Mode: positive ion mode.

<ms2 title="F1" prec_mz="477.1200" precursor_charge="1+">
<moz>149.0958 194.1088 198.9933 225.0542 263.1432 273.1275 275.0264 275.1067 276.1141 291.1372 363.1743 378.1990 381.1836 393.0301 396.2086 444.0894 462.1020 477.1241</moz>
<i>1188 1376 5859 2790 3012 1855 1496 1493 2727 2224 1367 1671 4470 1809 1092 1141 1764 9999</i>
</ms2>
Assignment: Fragments with one fitting formula: 149.0958 C10H13O+. Formula: undetermined. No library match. RT = 1269 s

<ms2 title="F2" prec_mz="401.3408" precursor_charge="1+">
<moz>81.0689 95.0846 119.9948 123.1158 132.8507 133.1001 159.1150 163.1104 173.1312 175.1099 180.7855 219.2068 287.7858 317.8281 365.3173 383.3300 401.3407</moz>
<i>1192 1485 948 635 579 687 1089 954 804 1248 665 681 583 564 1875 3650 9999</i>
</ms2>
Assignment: C27H45O2+; most likely C27H44O2 as [M+H]+. No structure assigned. RT = 1322 s

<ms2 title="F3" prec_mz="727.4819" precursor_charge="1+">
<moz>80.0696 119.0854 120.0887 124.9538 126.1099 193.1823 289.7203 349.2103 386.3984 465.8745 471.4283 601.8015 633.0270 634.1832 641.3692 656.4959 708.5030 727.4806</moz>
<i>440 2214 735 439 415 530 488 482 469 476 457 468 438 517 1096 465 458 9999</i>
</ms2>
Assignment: Ion formula probably C45H69NaO4P+. This ion alone may not settle the call. RT = 1409 s

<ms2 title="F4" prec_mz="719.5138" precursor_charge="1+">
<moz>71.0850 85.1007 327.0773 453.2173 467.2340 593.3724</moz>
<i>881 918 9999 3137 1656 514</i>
<annotation>"C5H11+" "C6H13+" "C18H16O4P+" "C27H34O4P+" "C28H36O4P+" "C37H54O4P+"</annotation>
</ms2>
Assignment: Ion formula probably C46H72O4P+. RT = 1485 s

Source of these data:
Source given for the study: environmental samples
MS platform: Q Exactive
Preparation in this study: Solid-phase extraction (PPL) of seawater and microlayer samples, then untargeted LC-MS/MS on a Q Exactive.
Run details: setting: seaspray mesocosm; material: sea surface microlayer; extract: solid-phase extraction (PPL)
Title: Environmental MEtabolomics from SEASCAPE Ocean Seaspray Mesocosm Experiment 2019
